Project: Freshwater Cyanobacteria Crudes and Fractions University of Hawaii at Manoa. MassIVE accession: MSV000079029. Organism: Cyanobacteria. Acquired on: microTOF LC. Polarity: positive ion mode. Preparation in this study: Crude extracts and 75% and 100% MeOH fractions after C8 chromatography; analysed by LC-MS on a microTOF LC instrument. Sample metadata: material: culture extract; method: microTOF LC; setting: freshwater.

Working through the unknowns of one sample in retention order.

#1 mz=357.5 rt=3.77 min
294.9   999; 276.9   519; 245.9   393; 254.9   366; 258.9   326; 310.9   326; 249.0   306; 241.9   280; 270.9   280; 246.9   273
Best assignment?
Likely inorganic or metal-containing ion.

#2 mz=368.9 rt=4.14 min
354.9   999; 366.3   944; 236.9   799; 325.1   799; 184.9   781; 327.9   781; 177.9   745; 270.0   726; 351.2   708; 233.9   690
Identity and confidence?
Likely inorganic or metal-containing ion.

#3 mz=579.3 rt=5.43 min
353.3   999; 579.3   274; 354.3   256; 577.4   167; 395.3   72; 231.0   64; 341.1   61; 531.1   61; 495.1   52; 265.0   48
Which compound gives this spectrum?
Tentatively the lipid SQMG 16:0 (C25H48O11S, [M+Na]+). This scan alone may not settle the call.
